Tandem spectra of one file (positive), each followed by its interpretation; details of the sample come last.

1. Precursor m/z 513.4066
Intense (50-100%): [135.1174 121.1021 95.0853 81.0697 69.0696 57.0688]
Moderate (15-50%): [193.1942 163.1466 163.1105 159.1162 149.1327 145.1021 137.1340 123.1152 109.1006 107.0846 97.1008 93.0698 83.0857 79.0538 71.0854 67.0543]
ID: By mass alone: 159.1162 C12H15+, 149.1327 C11H17+, 135.1174 C10H15+, 121.1021 C9H13+, 109.1006 C8H13+, 107.0846 C8H11+, 97.1008 C7H13+, 95.0853 C7H11+, 93.0698 C7H9+, 83.0857 C6H11+, 81.0697 C6H9+, 79.0538 C6H7+, 71.0854 C5H11+, 69.0696 C5H9+, 67.0543 C5H7+, 57.0688 C4H9+. Candidate ion formulas, none certain: C37H53O+, score 0.36. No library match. RT = 7.9 min

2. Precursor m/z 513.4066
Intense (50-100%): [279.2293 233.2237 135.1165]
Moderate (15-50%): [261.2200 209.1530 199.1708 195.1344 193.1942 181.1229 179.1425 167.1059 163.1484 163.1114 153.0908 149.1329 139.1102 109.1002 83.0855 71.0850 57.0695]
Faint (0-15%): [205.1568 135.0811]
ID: By mass alone: 163.1484 C12H19+, 149.1329 C11H17+, 135.1165 C10H15+, 135.0811 C9H11O+, 83.0855 C6H11+, 71.0850 C5H11+, 57.0695 C4H9+. No confident formula. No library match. RT = 8.0 min

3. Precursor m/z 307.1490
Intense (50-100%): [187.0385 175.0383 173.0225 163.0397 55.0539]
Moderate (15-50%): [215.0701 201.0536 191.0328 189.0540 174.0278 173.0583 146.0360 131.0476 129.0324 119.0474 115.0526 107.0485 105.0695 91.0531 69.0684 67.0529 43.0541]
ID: By mass alone: 105.0695 C8H9+, 55.0539 C4H7+, 43.0541 C3H7+. No confident formula. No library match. RT = 7.9 min

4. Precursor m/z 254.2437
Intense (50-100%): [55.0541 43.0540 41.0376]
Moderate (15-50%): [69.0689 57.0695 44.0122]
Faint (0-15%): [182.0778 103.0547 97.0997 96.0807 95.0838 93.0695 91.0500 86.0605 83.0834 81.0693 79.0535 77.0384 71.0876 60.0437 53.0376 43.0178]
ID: By mass alone: 43.0540 C3H7+, 41.0376 C3H5+. No confident formula. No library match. RT = 7.9 min

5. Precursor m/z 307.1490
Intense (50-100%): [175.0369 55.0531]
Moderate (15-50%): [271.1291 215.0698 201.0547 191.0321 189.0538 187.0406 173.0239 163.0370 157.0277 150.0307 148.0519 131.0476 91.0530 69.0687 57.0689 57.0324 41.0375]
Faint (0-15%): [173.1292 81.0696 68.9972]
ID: Precursor loses 2 H2O to 271.1291. By mass alone: 81.0696 C6H9+, 69.0687 C5H9+, 57.0689 C4H9+, 57.0324 C3H5O+, 55.0531 C4H7+, 41.0375 C3H5+. No confident formula. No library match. RT = 7.9 min

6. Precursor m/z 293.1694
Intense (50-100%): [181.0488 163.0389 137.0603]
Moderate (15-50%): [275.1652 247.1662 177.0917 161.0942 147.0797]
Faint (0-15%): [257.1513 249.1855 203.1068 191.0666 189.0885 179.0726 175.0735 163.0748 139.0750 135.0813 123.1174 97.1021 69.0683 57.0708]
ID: By mass alone: 135.0813 C9H11O+, 123.1174 C9H15+, 97.1021 C7H13+, 57.0708 C4H9+. No confident formula. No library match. RT = 7.9 min

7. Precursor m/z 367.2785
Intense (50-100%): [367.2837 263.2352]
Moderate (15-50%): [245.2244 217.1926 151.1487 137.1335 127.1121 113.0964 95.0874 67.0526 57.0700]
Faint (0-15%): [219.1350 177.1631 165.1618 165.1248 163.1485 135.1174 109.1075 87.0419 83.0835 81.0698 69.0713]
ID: By mass alone: 163.1485 C12H19+, 151.1487 C11H19+, 135.1174 C10H15+, 127.1121 C8H15O+, 113.0964 C7H13O+, 81.0698 C6H9+, 57.0700 C4H9+. No confident formula. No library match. RT = 7.9 min

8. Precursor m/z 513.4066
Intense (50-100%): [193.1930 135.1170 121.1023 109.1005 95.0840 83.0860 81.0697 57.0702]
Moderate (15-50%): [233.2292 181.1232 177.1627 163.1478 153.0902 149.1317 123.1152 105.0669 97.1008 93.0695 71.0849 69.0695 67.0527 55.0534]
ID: By mass alone: 163.1478 C12H19+, 149.1317 C11H17+, 135.1170 C10H15+, 109.1005 C8H13+, 97.1008 C7H13+, 93.0695 C7H9+, 83.0860 C6H11+, 81.0697 C6H9+, 71.0849 C5H11+, 69.0695 C5H9+, 57.0702 C4H9+, 55.0534 C4H7+. No confident formula. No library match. RT = 8.0 min

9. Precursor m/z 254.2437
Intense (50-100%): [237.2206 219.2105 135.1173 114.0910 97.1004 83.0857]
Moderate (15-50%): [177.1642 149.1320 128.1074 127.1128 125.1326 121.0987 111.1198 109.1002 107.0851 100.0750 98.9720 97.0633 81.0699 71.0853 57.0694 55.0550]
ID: No confident formula. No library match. RT = 7.9 min

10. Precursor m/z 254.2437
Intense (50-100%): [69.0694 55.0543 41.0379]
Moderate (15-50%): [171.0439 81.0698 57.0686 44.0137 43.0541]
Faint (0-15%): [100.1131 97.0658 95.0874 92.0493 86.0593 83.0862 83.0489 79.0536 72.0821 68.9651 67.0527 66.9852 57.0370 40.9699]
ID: By mass alone: 43.0541 C3H7+, 41.0379 C3H5+. No confident formula. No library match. RT = 7.9 min

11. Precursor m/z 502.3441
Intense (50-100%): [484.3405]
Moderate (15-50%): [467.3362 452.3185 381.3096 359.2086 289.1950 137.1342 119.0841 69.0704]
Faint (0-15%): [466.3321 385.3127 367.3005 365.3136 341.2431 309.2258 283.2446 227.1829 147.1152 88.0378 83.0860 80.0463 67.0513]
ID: By mass alone: 83.0860 C6H11+, 69.0704 C5H9+. No confident formula. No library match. RT = 7.9 min

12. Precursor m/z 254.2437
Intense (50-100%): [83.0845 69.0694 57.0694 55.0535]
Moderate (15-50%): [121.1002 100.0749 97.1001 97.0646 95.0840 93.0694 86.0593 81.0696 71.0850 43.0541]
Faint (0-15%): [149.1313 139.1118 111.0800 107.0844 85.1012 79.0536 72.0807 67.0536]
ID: By mass alone: 43.0541 C3H7+. No confident formula. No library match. RT = 7.9 min

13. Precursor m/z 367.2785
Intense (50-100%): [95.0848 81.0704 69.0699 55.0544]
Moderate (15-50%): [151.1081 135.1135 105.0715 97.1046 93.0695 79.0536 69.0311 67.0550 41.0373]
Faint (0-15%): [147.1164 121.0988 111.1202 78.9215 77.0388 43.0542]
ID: By mass alone: 95.0848 C7H11+, 93.0695 C7H9+, 81.0704 C6H9+, 79.0536 C6H7+, 77.0388 C6H5+, 69.0699 C5H9+, 67.0550 C5H7+, 55.0544 C4H7+, 43.0542 C3H7+. Candidate ion formulas, none certain: C17H39N2O6+, score 0.09. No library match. RT = 8.0 min

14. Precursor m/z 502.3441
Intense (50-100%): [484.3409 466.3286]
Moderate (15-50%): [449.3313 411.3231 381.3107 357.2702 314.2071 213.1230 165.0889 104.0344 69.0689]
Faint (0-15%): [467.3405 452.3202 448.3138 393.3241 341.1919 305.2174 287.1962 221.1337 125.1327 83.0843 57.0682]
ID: Precursor loses 3 H2O to 448.3138. By mass alone: 125.1327 C9H17+, 104.0344 C3H6NO3+, 69.0689 C5H9+. No confident formula. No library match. RT = 7.9 min

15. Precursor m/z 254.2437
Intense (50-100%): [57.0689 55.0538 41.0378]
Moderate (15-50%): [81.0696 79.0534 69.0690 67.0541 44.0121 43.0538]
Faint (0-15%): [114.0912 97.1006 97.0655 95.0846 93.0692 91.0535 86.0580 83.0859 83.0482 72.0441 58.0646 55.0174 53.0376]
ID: By mass alone: 43.0538 C3H7+, 41.0378 C3H5+. No confident formula. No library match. RT = 7.9 min

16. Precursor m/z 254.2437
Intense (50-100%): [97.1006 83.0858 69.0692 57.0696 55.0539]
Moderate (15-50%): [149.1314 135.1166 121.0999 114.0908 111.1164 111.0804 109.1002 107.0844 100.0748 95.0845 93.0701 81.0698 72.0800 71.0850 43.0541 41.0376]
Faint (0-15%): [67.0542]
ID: By mass alone: 43.0541 C3H7+, 41.0376 C3H5+. No confident formula. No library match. RT = 7.9 min

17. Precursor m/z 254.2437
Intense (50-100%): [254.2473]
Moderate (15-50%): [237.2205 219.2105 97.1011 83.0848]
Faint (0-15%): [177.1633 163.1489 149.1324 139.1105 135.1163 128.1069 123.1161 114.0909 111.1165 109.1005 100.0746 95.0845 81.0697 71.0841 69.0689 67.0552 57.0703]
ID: No confident formula. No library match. RT = 7.9 min

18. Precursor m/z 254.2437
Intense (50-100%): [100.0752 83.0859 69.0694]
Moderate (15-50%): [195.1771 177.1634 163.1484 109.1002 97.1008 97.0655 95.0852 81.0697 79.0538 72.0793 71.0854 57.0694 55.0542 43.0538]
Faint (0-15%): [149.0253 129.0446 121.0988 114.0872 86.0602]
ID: By mass alone: 43.0538 C3H7+. No confident formula. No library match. RT = 7.9 min

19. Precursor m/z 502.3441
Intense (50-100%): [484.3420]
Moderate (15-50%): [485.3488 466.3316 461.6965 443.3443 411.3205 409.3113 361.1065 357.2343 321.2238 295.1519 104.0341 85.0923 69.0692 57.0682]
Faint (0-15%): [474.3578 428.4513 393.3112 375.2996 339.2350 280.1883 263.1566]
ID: By mass alone: 104.0341 C3H6NO3+, 69.0692 C5H9+. No confident formula. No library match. RT = 7.9 min

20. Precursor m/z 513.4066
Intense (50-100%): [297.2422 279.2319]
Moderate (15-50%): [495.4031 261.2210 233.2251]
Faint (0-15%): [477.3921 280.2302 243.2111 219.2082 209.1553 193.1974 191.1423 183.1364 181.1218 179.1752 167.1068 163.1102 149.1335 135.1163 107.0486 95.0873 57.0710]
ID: Candidate ion formulas, none certain: C30H58O4P+, score 0.09. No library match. RT = 7.9 min

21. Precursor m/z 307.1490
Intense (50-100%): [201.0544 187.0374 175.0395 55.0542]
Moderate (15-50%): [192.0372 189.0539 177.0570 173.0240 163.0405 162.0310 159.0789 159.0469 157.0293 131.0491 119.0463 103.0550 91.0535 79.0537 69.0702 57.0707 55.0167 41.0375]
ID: By mass alone: 103.0550 C8H7+, 91.0535 C7H7+, 79.0537 C6H7+, 69.0702 C5H9+, 57.0707 C4H9+, 55.0542 C4H7+, 55.0167 C3H3O+, 41.0375 C3H5+. No confident formula. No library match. RT = 7.9 min

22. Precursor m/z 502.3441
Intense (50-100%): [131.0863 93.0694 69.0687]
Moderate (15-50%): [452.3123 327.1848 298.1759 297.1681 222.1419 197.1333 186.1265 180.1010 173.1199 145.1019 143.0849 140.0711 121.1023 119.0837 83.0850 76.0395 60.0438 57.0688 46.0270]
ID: By mass alone: 145.1019 C11H13+, 143.0849 C11H11+, 140.0711 C7H10NO2+, 131.0863 C10H11+, 93.0694 C7H9+, 83.0850 C6H11+, 76.0395 C2H6NO2+, 69.0687 C5H9+, 60.0438 C2H6NO+, 57.0688 C4H9+. No confident formula. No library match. RT = 7.9 min

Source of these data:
Organism or sample type: Penicillium atrosanguineum
Mass spectrometer: 6545 Q-TOF LC/MS
Preparation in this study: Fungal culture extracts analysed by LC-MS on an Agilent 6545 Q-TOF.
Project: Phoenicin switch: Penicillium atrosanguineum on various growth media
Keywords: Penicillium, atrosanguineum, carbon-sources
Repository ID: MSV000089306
